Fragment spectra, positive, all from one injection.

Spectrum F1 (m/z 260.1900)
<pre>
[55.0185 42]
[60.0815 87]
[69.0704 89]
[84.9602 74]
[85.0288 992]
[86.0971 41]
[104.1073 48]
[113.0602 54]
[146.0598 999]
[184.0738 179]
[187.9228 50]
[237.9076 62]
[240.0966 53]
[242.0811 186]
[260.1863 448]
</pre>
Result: Small ions: 69.0704 C5H9+, 60.0815 C3H10N+. Retention 203 s.

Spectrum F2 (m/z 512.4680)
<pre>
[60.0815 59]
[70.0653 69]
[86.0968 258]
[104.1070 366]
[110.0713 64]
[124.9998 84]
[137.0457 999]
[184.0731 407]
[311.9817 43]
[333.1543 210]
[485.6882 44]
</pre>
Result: Small ions: 104.1070 C5H14NO+, 86.0968 C5H12N+, 70.0653 C4H8N+, 60.0815 C3H10N+. Retention 203 s.

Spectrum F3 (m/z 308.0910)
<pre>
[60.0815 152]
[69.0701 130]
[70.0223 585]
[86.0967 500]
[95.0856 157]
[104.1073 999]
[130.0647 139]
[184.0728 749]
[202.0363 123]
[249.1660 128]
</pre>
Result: Small ions: 104.1073 C5H14NO+, 95.0856 C7H11+, 86.0967 C5H12N+, 69.0701 C5H9+, 60.0815 C3H10N+. Retention 204 s.

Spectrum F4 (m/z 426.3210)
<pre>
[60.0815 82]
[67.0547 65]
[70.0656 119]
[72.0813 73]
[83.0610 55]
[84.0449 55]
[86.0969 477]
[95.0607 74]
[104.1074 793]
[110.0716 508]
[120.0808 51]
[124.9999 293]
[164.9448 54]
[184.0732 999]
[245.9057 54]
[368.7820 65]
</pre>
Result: Small ions: 104.1074 C5H14NO+, 95.0607 C5H7N2+, 86.0969 C5H12N+, 84.0449 C4H6NO+, 83.0610 C4H7N2+, 72.0813 C4H10N+, 70.0656 C4H8N+, 67.0547 C5H7+, 60.0815 C3H10N+. Retention 204 s.

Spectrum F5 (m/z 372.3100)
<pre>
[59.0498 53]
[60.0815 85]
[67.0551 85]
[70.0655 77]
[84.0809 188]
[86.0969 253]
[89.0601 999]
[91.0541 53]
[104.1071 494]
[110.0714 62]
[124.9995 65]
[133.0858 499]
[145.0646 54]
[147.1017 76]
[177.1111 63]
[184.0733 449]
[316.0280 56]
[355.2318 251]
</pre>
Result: Small ions: 104.1071 C5H14NO+, 89.0601 C4H9O2+, 86.0969 C5H12N+, 84.0809 C5H10N+, 70.0655 C4H8N+, 67.0551 C5H7+, 60.0815 C3H10N+, 59.0498 C3H7O+. Retention 204 s.

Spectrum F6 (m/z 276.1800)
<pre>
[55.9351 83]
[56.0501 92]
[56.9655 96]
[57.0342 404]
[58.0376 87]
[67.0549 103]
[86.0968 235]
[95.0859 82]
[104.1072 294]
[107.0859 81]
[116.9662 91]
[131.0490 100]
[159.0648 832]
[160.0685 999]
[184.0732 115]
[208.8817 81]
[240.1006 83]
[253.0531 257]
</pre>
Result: Likely formula C13H25NO5 ([M+H]+, ion C13H26NO5+). A better scan would help confirm this. Confidence 0.90. Retention 204 s.
Assigned peaks: 56.0501 C3H6N+; 57.0342 C3H5O+; 67.0549 C5H7+; 86.0968 C5H12N+ (C8H14O5 lost); 95.0859 C7H11+ (C6H15NO5 lost); 104.1072 C5H14NO+ (C8H12O4 lost); 107.0859 C8H11+ (C5H15NO5 lost); 131.0490 C9H7O+ (C4H19NO4 lost); 159.0648 C7H11O4+ (C6H15NO lost)

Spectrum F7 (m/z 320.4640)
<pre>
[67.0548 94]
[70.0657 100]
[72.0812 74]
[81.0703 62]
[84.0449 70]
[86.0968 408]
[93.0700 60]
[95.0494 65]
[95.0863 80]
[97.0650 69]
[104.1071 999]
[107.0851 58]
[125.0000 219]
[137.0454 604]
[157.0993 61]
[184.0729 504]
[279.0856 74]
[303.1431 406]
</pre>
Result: Small ions: 104.1071 C5H14NO+, 95.0863 C7H11+, 93.0700 C7H9+, 86.0968 C5H12N+, 84.0449 C4H6NO+, 81.0703 C6H9+, 72.0812 C4H10N+, 70.0657 C4H8N+, 67.0548 C5H7+. Retention 204 s.

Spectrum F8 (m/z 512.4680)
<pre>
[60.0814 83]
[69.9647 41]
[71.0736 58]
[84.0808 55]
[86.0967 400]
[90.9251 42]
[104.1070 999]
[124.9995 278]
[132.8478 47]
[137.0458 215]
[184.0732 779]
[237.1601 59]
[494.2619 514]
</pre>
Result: Small ions: 104.1070 C5H14NO+, 86.0967 C5H12N+, 84.0808 C5H10N+, 60.0814 C3H10N+. Retention 204 s.

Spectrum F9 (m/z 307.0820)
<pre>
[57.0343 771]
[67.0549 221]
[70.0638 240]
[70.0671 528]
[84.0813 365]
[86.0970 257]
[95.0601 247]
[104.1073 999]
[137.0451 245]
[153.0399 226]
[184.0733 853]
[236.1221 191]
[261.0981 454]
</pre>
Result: Small ions: 104.1073 C5H14NO+, 86.0970 C5H12N+, 84.0813 C5H10N+, 67.0549 C5H7+, 57.0343 C3H5O+. Retention 205 s.

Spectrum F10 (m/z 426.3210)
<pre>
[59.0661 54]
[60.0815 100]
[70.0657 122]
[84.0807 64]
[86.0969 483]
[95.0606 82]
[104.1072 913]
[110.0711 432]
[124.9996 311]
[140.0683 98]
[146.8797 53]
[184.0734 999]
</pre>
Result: Small ions: 104.1072 C5H14NO+, 95.0606 C5H7N2+, 86.0969 C5H12N+, 84.0807 C5H10N+, 70.0657 C4H8N+, 60.0815 C3H10N+. Retention 205 s.

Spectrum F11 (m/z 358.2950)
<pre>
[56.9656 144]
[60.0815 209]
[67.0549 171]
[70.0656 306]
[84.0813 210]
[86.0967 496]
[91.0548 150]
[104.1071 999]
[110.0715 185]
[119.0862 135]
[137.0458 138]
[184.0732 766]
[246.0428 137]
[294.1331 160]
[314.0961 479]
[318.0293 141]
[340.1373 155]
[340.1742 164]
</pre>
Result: Small ions: 119.0862 C9H11+, 104.1071 C5H14NO+, 91.0548 C7H7+, 86.0967 C5H12N+, 84.0813 C5H10N+, 70.0656 C4H8N+, 67.0549 C5H7+, 60.0815 C3H10N+. Retention 205 s.

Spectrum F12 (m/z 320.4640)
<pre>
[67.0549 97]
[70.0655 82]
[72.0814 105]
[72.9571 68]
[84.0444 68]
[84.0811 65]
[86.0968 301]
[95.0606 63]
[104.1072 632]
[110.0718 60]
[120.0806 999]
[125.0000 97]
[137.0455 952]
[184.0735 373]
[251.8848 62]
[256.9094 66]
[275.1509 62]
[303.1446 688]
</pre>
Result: Small ions: 104.1072 C5H14NO+, 95.0606 C5H7N2+, 86.0968 C5H12N+, 84.0811 C5H10N+, 84.0444 C4H6NO+, 72.0814 C4H10N+, 70.0655 C4H8N+, 67.0549 C5H7+. Retention 206 s.

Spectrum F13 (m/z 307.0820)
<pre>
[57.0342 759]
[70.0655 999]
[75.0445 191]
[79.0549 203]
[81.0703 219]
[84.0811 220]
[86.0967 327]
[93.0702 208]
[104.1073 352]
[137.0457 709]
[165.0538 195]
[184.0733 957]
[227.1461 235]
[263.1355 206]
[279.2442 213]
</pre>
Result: Small ions: 104.1073 C5H14NO+, 93.0702 C7H9+, 86.0967 C5H12N+, 84.0811 C5H10N+, 81.0703 C6H9+, 79.0549 C6H7+, 75.0445 C3H7O2+, 70.0655 C4H8N+, 57.0342 C3H5O+. Retention 206 s.

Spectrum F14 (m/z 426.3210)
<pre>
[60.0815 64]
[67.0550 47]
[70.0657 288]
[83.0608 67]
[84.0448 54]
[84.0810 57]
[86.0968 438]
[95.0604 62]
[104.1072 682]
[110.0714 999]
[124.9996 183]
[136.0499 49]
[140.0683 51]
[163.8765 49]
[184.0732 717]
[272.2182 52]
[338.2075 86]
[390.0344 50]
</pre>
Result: Small ions: 104.1072 C5H14NO+, 86.0968 C5H12N+, 84.0810 C5H10N+, 84.0448 C4H6NO+, 83.0608 C4H7N2+, 70.0657 C4H8N+, 60.0815 C3H10N+. Retention 207 s.

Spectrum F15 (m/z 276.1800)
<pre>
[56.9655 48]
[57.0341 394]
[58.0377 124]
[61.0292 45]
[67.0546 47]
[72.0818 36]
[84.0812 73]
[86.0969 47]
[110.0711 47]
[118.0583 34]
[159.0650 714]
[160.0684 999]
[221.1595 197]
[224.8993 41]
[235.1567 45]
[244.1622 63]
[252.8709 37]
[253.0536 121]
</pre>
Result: Composition C13H26NO5+; not identified further. A better scan would help confirm this. Some main peaks are unassigned, so the spectrum may be mixed. Retention 207 s.

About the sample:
Organism or sample type: Papio
Acquired on: Q Exactive
Preparation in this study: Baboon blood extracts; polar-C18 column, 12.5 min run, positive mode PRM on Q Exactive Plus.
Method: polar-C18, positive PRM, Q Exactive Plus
Material: blood
Title: Massive UTEP BB Pos PRM 04192019
Accession: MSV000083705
